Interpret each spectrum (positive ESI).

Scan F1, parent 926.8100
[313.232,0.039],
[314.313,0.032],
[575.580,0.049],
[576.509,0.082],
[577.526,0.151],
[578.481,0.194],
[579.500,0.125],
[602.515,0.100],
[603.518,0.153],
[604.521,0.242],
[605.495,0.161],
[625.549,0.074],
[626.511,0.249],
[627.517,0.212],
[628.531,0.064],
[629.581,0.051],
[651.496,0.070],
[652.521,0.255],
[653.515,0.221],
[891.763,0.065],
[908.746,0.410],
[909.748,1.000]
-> Best ion formula, uncertain: C59H106NO6+. What was isolated is the M+2 isotope of that ion. Observed at 27.5 min.

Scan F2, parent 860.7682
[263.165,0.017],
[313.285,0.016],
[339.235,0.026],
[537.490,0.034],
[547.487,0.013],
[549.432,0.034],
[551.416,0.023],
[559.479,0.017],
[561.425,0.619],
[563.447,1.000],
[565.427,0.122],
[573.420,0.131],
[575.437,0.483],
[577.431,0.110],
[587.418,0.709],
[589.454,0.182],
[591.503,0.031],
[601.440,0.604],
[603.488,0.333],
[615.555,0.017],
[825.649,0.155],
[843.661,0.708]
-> Ion formula C54H102NO6+; adduct and structure open. A better scan would help confirm this. Some main peaks are unassigned, so the spectrum may be mixed. Observed at 27.5 min.

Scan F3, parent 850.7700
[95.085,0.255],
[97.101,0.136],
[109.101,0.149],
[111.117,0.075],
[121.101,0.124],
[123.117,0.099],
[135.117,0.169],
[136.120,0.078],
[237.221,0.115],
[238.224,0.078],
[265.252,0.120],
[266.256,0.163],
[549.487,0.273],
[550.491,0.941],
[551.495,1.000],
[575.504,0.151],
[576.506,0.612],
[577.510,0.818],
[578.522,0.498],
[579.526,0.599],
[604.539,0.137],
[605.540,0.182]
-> Low-mass fragments fit 135.117 C10H15+, 123.117 C9H15+, 121.101 C9H13+, 111.117 C8H15+, 109.101 C8H13+, 97.101 C7H13+, 95.085 C7H11+. Observed at 27.6 min.

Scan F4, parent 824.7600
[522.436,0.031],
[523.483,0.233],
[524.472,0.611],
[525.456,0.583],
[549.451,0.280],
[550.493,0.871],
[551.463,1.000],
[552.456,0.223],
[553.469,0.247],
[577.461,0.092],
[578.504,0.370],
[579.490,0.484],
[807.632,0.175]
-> Best ion formula, uncertain: C51H100NO6+. What was isolated is the M+2 isotope of that ion. Observed at 27.6 min.

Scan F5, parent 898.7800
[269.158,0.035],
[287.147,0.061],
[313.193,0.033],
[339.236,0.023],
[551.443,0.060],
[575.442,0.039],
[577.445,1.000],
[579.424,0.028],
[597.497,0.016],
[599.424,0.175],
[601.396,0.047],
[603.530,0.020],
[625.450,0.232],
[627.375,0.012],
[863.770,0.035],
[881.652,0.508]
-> Best ion formula, uncertain: C57H104NO6+. Estimated probability 0.62. Observed at 27.6 min.

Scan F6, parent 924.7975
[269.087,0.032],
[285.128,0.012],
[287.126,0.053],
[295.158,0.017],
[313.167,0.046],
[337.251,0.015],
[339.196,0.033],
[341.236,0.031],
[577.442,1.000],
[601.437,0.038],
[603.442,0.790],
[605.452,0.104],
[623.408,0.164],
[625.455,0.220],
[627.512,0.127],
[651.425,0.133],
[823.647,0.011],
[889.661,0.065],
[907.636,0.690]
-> Ion formula C59H106NO6+; adduct and structure open. A better scan would help confirm this. Some main peaks are unassigned, so the spectrum may be mixed. Observed at 27.6 min.

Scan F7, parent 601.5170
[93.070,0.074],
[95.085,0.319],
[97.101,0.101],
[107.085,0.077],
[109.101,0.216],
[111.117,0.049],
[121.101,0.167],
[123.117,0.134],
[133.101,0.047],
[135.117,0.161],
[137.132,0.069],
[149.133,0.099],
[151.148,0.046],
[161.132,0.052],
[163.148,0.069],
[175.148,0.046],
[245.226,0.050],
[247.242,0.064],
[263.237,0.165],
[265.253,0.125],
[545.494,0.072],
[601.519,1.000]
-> Assigned ions: 121.101 C9H13+, 109.101 C8H13+, 95.085 C7H11+. Best ion formula, uncertain: C39H69O4+. Estimated probability 0.85. Observed at 27.7 min.

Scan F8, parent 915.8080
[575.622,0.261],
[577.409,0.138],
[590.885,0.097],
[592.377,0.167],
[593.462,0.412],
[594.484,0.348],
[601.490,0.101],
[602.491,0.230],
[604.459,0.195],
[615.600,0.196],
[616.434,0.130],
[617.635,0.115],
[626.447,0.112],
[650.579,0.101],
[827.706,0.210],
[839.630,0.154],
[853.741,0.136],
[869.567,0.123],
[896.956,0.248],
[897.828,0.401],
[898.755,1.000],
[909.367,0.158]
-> Ion formula C57H107N2O6+; adduct and structure open. This ion alone may not settle the call. Observed at 27.7 min.

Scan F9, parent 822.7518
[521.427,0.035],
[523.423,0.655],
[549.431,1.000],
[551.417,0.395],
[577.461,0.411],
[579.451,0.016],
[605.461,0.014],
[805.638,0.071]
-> Best ion formula, uncertain: C51H100NO6+. A better scan would help confirm this. Some main peaks are unassigned, so the spectrum may be mixed. Observed at 27.7 min.

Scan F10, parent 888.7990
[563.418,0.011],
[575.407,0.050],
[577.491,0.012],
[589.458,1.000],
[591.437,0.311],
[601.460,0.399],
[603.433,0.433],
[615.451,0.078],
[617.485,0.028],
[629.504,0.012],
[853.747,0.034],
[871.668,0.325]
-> Ion formula C56H106NO6+; adduct and structure open. A better scan would help confirm this. Some main peaks are unassigned, so the spectrum may be mixed. Observed at 27.8 min.

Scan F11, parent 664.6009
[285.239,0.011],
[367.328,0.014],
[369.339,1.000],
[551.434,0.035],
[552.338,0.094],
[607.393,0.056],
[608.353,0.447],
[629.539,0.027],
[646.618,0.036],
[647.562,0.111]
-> Best ion formula, uncertain: C45H78NO2+. A better scan would help confirm this. Estimated probability 0.79. Observed at 27.8 min.

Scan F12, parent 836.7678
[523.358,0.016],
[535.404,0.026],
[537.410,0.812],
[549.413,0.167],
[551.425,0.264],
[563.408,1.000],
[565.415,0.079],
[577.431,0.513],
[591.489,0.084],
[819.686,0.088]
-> Ion formula C52H102NO6+; adduct and structure open. A better scan would help confirm this. Some main peaks are unassigned, so the spectrum may be mixed. Observed at 27.8 min.

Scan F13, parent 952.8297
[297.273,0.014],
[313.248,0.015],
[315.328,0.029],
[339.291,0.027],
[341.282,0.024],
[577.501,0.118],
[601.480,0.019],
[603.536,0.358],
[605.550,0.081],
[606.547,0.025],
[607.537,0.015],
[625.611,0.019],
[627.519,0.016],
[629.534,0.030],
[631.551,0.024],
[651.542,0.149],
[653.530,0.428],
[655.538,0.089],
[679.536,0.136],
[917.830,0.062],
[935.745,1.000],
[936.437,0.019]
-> Ion formula C61H110NO6+; adduct and structure open. A better scan would help confirm this. Some main peaks are unassigned, so the spectrum may be mixed. Observed at 27.9 min.

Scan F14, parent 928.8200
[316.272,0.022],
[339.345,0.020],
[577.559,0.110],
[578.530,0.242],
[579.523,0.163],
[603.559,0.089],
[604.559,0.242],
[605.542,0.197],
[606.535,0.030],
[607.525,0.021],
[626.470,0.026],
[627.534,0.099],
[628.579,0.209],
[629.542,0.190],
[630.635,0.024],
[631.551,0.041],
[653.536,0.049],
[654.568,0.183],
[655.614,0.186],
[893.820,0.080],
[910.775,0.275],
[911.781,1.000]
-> Ion formula C59H108NO6+; adduct and structure open. What was isolated is the M+2 isotope of that ion. Observed at 27.9 min.

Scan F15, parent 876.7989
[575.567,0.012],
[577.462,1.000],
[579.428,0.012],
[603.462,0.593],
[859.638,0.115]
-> Ion formula C55H106NO6+; adduct and structure open. A better scan would help confirm this. Some main peaks are unassigned, so the spectrum may be mixed. Observed at 28.0 min.

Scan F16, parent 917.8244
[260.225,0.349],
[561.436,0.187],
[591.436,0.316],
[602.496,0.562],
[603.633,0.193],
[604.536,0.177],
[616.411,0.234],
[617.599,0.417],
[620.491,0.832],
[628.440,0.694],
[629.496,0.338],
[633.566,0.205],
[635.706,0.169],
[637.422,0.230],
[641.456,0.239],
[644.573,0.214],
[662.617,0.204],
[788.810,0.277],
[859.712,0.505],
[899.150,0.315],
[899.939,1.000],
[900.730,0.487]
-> Best ion formula, uncertain: C57H109N2O6+. This ion alone may not settle the call. Some main peaks are unassigned, so the spectrum may be mixed. Observed at 28.1 min.

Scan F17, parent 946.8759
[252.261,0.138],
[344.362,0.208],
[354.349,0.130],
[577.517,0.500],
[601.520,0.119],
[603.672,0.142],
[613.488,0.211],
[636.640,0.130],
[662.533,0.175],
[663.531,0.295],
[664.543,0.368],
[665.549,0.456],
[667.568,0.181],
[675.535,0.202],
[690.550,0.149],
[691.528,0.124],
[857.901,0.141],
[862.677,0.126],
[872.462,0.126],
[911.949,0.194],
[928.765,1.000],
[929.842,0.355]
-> Best ion formula, uncertain: C60H116NO6+. Some main peaks are unassigned, so the spectrum may be mixed. Observed at 28.1 min.

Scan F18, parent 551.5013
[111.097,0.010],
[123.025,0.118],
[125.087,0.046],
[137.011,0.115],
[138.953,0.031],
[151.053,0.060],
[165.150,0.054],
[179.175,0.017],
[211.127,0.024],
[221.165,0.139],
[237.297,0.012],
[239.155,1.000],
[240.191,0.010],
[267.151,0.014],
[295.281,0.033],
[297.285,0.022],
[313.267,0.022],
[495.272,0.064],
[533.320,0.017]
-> Ion formula C35H67O4+; adduct and structure open. A better scan would help confirm this. Some main peaks are unassigned, so the spectrum may be mixed. Observed at 28.1 min.

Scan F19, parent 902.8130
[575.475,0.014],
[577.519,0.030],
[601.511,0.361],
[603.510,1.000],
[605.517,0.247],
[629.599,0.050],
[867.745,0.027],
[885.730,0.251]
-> Best ion formula, uncertain: C57H108NO6+. Some main peaks are unassigned, so the spectrum may be mixed. Observed at 28.2 min.

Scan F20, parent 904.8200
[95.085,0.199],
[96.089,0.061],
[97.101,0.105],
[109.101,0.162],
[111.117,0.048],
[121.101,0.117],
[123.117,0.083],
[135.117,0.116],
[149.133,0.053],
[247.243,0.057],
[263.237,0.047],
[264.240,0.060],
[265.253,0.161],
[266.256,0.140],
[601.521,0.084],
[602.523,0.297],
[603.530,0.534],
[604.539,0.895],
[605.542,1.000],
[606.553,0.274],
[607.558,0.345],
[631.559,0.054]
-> Best ion formula, uncertain: C57H108NO6+. What was isolated is the M+2 isotope of that ion. Observed at 28.2 min.

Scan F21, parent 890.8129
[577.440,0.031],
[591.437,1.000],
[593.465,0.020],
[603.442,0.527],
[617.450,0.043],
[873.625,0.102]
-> Ion formula C56H108NO6+; adduct and structure open. A better scan would help confirm this. Some main peaks are unassigned, so the spectrum may be mixed. Observed at 28.2 min.

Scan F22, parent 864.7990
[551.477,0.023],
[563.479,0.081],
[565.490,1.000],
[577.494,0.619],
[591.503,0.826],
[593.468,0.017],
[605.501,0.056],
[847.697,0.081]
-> Best ion formula, uncertain: C54H106NO6+. Some main peaks are unassigned, so the spectrum may be mixed. Observed at 28.2 min.

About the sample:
Instrument: LTQ Velos ETD
Run type: pooled QC
Method: LC-MS/MS lipidomics positive mode
Study: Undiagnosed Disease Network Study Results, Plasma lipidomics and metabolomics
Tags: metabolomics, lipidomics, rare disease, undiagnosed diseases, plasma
